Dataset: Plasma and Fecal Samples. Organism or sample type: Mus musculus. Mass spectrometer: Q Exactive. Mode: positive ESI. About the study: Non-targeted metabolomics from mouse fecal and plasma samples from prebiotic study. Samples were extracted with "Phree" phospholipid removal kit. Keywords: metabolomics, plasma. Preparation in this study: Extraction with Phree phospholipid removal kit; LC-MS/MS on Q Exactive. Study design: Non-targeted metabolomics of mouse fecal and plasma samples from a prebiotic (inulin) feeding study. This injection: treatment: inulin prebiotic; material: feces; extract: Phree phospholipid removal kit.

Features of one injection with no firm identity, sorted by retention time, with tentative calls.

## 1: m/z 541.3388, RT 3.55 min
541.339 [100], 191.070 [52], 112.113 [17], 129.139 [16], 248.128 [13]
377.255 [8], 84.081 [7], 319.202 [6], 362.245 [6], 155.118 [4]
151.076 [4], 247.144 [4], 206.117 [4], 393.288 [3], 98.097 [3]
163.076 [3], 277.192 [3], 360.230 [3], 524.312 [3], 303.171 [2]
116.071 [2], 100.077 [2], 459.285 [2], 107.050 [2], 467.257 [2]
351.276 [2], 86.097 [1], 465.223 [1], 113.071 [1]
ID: Likely formula C30H44N4O5 ([M+H]+, ion C30H45N4O5+). Confidence 0.90.
Assigned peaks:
  m/z 84.081 C5H10N+
  m/z 98.097 C6H12N+
  m/z 112.113 C7H14N+
  m/z 116.071 C5H10NO2+
  m/z 129.139 C7H17N2+
  m/z 151.076 C9H11O2+
  m/z 155.118 C8H15N2O+
  m/z 163.076 C10H11O2+
  m/z 191.070 C11H11O3+
  m/z 247.144 C14H19N2O2+
  m/z 248.128 C14H18NO3+
  m/z 277.192 C16H25N2O2+
  m/z 303.171 C17H23N2O3+
  m/z 319.202 C18H27N2O3+
  m/z 360.230 C20H30N3O3+
  m/z 362.245 C20H32N3O3+
  m/z 377.255 C20H33N4O3+
  m/z 393.288 C21H37N4O3+
  m/z 524.312 C30H42N3O5+
  m/z 541.339 C30H45N4O5+ (precursor)

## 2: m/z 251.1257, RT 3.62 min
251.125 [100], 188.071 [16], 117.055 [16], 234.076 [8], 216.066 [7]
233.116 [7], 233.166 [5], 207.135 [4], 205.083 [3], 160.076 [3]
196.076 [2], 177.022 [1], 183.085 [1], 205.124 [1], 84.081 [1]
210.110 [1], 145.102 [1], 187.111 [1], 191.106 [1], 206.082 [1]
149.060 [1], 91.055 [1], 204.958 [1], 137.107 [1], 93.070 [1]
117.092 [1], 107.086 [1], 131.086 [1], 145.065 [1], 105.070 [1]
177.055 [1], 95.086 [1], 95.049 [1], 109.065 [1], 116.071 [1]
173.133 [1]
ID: Likely formula C12H20O4 ([M+Na]+, ion C12H20NaO4+).

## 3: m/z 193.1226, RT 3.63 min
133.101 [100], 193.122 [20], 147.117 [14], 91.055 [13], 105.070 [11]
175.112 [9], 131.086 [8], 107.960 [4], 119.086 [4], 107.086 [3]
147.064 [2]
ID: Likely Jasmonic acid, CCC=CCC1C(=O)CCC1CC(=O)O or a close isomer (C12H18O3, [M+H-H2O]+). Confidence 0.81.
Chance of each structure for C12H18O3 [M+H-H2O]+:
  Jasmonic acid, CCC=CCC1C(=O)CCC1CC(=O)O, p=0.37
  something else, p=0.63
Assigned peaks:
  m/z 91.055 C7H7+
  m/z 105.070 C8H9+
  m/z 131.086 C10H11+
  m/z 133.101 C10H13+
  m/z 147.117 C11H15+
  m/z 175.112 C12H15O+
  m/z 193.122 C12H17O2+ (precursor)

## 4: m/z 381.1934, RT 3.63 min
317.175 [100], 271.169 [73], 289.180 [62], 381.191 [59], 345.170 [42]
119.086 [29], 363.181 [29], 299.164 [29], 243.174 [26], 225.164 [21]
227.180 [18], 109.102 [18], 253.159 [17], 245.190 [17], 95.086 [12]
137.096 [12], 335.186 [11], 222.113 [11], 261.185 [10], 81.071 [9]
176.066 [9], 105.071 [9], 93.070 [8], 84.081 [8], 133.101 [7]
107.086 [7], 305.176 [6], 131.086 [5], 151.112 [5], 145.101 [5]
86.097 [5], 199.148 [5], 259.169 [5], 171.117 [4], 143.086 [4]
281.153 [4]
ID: Likely formula C20H28O7 ([M+H]+, ion C20H29O7+). Confidence 0.73.
Assigned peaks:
  m/z 81.071 C6H9+
  m/z 93.070 C7H9+
  m/z 95.086 C7H11+
  m/z 105.071 C8H9+
  m/z 107.086 C8H11+
  m/z 109.102 C8H13+
  m/z 119.086 C9H11+
  m/z 131.086 C10H11+
  m/z 133.101 C10H13+
  m/z 137.096 C9H13O+
  m/z 143.086 C11H11+
  m/z 145.101 C11H13+
  m/z 151.112 C10H15O+
  m/z 171.117 C13H15+
  m/z 199.148 C15H19+
  m/z 225.164 C17H21+
  m/z 227.180 C17H23+
  m/z 243.174 C17H23O+
  m/z 245.190 C17H25O+
  m/z 253.159 C18H21O+
  m/z 259.169 C17H23O2+
  m/z 261.185 C17H25O2+
  m/z 271.169 C18H23O2+
  m/z 281.153 C19H21O2+
  m/z 289.180 C18H25O3+
  m/z 299.164 C19H23O3+
  m/z 305.176 C18H25O4+
  m/z 317.175 C19H25O4+
  m/z 335.186 C19H27O5+
  m/z 345.170 C20H25O5+
  m/z 363.181 C20H27O6+
  m/z 381.191 C20H29O7+ (precursor)

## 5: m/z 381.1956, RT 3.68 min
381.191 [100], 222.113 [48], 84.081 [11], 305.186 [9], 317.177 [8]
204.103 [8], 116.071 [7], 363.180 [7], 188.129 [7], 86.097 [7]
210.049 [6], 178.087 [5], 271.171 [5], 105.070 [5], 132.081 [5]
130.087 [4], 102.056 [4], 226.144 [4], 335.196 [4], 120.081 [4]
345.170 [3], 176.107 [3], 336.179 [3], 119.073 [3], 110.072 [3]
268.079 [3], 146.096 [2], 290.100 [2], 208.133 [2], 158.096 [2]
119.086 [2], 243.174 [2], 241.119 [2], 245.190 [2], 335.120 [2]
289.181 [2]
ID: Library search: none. Ranked ion formulas (unconfirmed): C18H29N4O3S+ (83% of fragment height). Fragments with one fitting formula: 146.096 C10H12N+, 132.081 C9H10N+, 130.087 C6H12NO2+, 120.081 C8H10N+, 116.071 C5H10NO2+, 105.070 C8H9+, 102.056 C4H8NO2+, 86.097 C5H12N+, 84.081 C5H10N+.

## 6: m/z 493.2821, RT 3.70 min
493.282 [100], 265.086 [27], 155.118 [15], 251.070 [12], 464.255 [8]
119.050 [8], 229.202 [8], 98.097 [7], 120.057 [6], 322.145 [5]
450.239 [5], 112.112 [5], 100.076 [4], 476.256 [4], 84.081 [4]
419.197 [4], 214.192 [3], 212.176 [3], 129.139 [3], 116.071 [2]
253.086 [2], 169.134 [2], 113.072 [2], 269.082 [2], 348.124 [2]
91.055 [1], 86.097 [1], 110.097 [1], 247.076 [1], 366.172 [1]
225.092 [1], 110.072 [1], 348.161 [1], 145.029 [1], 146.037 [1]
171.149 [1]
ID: Tentatively O=C1C2c3cc(ccc3OC2c2ccc(O)cc2)C2CC(O)=NCCCN1CCCCNCCCN2 or a related isomer (C28H36N4O4, [M+H]+). Likely class: 2-arylbenzofuran flavonoids. Confidence 0.52.
Chance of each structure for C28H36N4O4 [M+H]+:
  O=C1C2c3cc(ccc3OC2c2ccc(O)cc2)C2CC(O)=NCCCN1CCCCNCCCN2, p=0.35
  O=C1CC2NCCCNCCCCN(CCCN1)C(=O)C=Cc1ccc(O)c(c1)Oc1ccc2cc1, p=0.12
  O=C1CC2NCCCNCCCCN(CCCN1)C(=O)C1c3c(cccc32)OC1c1ccc(O)cc1, p=0.11
  O=C1CC2NCCCCNCCCN(CCCN1)C(=O)C1c3cc2ccc3OC1c1ccc(O)cc1, p=0.06
  something else, p=0.36
Assigned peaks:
  m/z 84.081 C5H10N+
  m/z 86.097 C5H12N+
  m/z 91.055 C7H7+
  m/z 98.097 C6H12N+
  m/z 100.076 C5H10NO+
  m/z 110.072 C5H8N3+
  m/z 110.097 C7H12N+
  m/z 112.112 C7H14N+
  m/z 113.072 C5H9N2O+
  m/z 116.071 C5H10NO2+
  m/z 119.050 C8H7O+
  m/z 120.057 C8H8O+•
  m/z 129.139 C7H17N2+
  m/z 145.029 C9H5O2+
  m/z 155.118 C8H15N2O+
  m/z 169.134 C9H17N2O+
  m/z 212.176 C11H22N3O+
  m/z 214.192 C11H24N3O+
  m/z 225.092 C15H13O2+
  m/z 229.202 C11H25N4O+
  m/z 247.076 C17H11O2+
  m/z 251.070 C16H11O3+
  m/z 253.086 C16H13O3+
  m/z 265.086 C17H13O3+
  m/z 322.145 C20H20NO3+
  m/z 348.124 C21H18NO4+
  m/z 348.161 C22H22NO3+
  m/z 366.172 C22H24NO4+
  m/z 419.197 C25H27N2O4+
  m/z 450.239 C26H32N3O4+
  m/z 464.255 C27H34N3O4+
  m/z 476.256 C28H34N3O4+
  m/z 493.282 C28H37N4O4+ (precursor)

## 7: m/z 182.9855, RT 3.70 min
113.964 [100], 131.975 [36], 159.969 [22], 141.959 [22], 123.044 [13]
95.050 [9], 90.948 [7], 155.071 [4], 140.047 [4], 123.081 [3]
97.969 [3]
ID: Reads as inorganic or metal-containing ion. Confidence 0.80.

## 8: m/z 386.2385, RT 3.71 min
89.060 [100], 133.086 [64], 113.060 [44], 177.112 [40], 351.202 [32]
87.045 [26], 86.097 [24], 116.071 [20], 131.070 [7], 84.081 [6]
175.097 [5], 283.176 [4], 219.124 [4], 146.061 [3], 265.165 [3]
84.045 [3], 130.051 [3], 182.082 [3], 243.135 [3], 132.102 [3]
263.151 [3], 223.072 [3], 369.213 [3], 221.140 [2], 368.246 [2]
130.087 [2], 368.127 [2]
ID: Composition C16H36NO9+; not identified further. This scan alone may not settle the call. Confidence 0.95.
Assigned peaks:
  m/z 87.045 C4H7O2+
  m/z 89.060 C4H9O2+
  m/z 113.060 C6H9O2+
  m/z 131.070 C6H11O3+
  m/z 133.086 C6H13O3+
  m/z 175.097 C8H15O4+
  m/z 177.112 C8H17O4+
  m/z 283.176 C12H27O7+
  m/z 351.202 C16H31O8+

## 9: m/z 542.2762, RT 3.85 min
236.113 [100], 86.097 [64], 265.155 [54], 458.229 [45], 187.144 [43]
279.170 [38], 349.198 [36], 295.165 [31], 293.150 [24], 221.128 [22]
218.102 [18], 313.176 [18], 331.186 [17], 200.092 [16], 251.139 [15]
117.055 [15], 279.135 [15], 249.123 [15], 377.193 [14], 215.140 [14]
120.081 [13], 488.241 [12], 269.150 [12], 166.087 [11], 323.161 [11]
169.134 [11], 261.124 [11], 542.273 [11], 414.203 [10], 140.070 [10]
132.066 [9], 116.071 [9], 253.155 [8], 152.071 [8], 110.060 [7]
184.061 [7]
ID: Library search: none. Formula: undetermined. Fragments with one fitting formula: 152.071 C8H10NO2+, 132.066 C5H10NO3+, 120.081 C8H10N+, 117.055 C5H9O3+, 116.071 C5H10NO2+, 110.060 C6H8NO+, 86.097 C5H12N+.

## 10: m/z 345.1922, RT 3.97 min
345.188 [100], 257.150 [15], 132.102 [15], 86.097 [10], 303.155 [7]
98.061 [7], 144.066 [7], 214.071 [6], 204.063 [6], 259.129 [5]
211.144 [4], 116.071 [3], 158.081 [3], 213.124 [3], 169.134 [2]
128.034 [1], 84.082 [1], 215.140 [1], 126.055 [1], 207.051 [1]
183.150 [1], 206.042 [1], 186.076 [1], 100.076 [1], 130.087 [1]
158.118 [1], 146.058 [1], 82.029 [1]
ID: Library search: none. Formula: undetermined. Fragments with one fitting formula: 144.066 C6H10NO3+, 132.102 C6H14NO2+, 128.034 C5H6NO3+, 126.055 C6H8NO2+, 116.071 C5H10NO2+, 98.061 C5H8NO+, 86.097 C5H12N+, 84.082 C5H10N+.

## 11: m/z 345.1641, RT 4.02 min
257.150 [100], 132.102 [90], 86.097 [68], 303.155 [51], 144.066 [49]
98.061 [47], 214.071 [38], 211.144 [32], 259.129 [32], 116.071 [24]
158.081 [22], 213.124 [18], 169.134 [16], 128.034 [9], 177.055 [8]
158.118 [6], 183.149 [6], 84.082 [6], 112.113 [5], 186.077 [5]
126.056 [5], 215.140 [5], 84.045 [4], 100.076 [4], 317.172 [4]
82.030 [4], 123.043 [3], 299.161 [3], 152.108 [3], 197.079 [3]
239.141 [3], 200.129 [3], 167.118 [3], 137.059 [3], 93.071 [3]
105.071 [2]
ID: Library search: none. Formula: undetermined. Fragments with one fitting formula: 158.118 C8H16NO2+, 144.066 C6H10NO3+, 132.102 C6H14NO2+, 128.034 C5H6NO3+, 126.056 C6H8NO2+, 116.071 C5H10NO2+, 112.113 C7H14N+, 98.061 C5H8NO+, 86.097 C5H12N+, 84.082 C5H10N+.

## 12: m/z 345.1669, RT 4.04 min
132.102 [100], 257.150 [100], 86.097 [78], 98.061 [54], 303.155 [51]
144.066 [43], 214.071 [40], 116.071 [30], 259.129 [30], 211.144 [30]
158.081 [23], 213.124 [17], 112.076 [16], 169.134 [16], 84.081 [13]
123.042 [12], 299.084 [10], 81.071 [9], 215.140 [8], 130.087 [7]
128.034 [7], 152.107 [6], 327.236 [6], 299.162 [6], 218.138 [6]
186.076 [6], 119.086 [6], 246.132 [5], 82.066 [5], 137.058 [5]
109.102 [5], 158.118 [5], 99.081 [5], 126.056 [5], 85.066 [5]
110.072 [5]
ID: Tentative composition C15H25N2O7+. Confidence 0.53.
Assigned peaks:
  m/z 81.071 C6H9+
  m/z 82.066 C5H8N+
  m/z 84.081 C5H10N+
  m/z 85.066 C5H9O+
  m/z 86.097 C5H12N+
  m/z 98.061 C5H8NO+
  m/z 99.081 C6H11O+
  m/z 109.102 C8H13+
  m/z 112.076 C6H10NO+
  m/z 116.071 C5H10NO2+
  m/z 119.086 C9H11+
  m/z 126.056 C6H8NO2+
  m/z 128.034 C5H6NO3+
  m/z 130.087 C6H12NO2+
  m/z 132.102 C6H14NO2+
  m/z 144.066 C6H10NO3+
  m/z 152.107 C9H14NO+
  m/z 158.081 C7H12NO3+
  m/z 158.118 C8H16NO2+
  m/z 169.134 C9H17N2O+
  m/z 186.076 C8H12NO4+
  m/z 211.144 C11H19N2O2+
  m/z 213.124 C10H17N2O3+
  m/z 214.071 C9H12NO5+
  m/z 215.140 C10H19N2O3+
  m/z 257.150 C12H21N2O4+
  m/z 259.129 C11H19N2O5+
  m/z 303.155 C13H23N2O6+

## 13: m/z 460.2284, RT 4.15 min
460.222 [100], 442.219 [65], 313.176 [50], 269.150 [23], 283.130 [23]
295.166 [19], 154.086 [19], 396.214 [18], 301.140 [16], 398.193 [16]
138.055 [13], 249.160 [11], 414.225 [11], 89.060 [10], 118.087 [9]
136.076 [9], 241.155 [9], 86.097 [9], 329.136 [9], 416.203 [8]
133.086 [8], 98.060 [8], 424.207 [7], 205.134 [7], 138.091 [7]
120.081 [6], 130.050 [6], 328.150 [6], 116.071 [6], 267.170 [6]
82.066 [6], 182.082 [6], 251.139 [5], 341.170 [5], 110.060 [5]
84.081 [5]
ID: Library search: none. Ranked ion formulas (unconfirmed): C20H34N3O9+ (100% of fragment height). If right, neutral C20H33N3O9, [M+H]+. Under C20H34N3O9+: fragment formulas: 442.219 C20H32N3O8+, 424.207 C20H30N3O7+, 416.203 C18H30N3O8+, 414.225 C19H32N3O7+, 398.193 C18H28N3O7+, 396.214 C19H30N3O6+, 329.136 C14H21N2O7+, 328.150 C14H22N3O6+, 313.176 C15H25N2O5+, 301.140 C13H21N2O6+, 295.166 C15H23N2O4+, 283.130 C13H19N2O5+, 269.150 C13H21N2O4+, 267.170 C14H23N2O3+, 251.139 C13H19N2O3+, 249.160 C14H21N2O2+, 241.155 C12H21N2O3+, 205.134 C12H17N2O+, 182.082 C9H12NO3+, 154.086 C8H12NO2+, 138.091 C8H12NO+, 138.055 C7H8NO2+, 136.076 C8H10NO+, 133.086 C6H13O3+, 130.050 C5H8NO3+, 120.081 C8H10N+, 118.087 C5H12NO2+, 116.071 C5H10NO2+, 110.060 C6H8NO+, 98.060 C5H8NO+, 89.060 C4H9O2+, 86.097 C5H12N+, 84.081 C5H10N+, 82.066 C5H8N+. Precursor loses H2O to 442.219, 2 H2O to 424.207, CH2O2 to 414.225, CH2O2 + H2O to 396.214.

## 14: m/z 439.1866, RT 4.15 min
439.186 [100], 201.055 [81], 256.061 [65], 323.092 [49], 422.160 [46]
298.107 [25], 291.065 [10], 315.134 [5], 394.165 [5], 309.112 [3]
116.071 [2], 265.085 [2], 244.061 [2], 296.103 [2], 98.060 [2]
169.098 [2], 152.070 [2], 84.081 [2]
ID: Likely formula C24H26N2O6 ([M+H]+, ion C24H27N2O6+). Confidence 0.85.
Assigned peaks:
  m/z 201.055 C12H9O3+
  m/z 256.061 C14H10NO4+
  m/z 291.065 C18H11O4+
  m/z 298.107 C17H16NO4+
  m/z 315.134 C17H19N2O4+
  m/z 323.092 C19H15O5+
  m/z 394.165 C23H24NO5+
  m/z 422.160 C24H24NO6+
  m/z 439.186 C24H27N2O6+ (precursor)

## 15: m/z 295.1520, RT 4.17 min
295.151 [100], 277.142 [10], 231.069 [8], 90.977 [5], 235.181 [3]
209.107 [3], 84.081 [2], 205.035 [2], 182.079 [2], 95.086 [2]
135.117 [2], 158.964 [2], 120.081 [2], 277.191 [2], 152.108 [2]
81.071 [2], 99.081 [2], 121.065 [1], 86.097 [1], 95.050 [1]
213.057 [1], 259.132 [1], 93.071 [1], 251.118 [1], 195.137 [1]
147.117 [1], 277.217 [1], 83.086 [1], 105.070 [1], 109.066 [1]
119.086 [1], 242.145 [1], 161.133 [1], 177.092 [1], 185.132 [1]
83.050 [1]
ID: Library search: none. Formula: undetermined. Precursor loses H2O to 277.142, 2 H2O to 259.132. Fragments with one fitting formula: 152.108 C9H14NO+, 135.117 C10H15+, 120.081 C8H10N+, 119.086 C9H11+, 109.066 C7H9O+, 105.070 C8H9+, 99.081 C6H11O+, 95.086 C7H11+, 95.050 C6H7O+, 93.071 C7H9+, 86.097 C5H12N+, 84.081 C5H10N+, 83.086 C6H11+, 83.050 C5H7O+, 81.071 C6H9+.

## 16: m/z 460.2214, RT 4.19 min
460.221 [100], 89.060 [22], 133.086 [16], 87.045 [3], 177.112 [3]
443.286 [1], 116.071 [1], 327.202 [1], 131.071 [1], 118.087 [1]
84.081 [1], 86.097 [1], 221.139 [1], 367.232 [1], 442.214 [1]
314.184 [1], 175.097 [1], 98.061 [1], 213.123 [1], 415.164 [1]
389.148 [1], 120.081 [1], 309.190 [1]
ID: Tentatively Dicoumaroyl Spermidine, O=C(C=Cc1ccc(O)cc1)NCCCCNCCCNC(=O)C=Cc1ccc(O)cc1 or a related isomer (C25H31N3O4, [M+Na]+). This ion alone may not settle the call. Confidence 0.59.
Assigned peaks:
  m/z 84.081 C5H10N+
  m/z 86.097 C5H12N+
  m/z 87.045 C4H7O2+
  m/z 116.071 C5H10NO2+
  m/z 118.087 C5H12NO2+
  m/z 131.071 C6H11O3+
  m/z 460.221 C25H31N3NaO4+ (precursor)
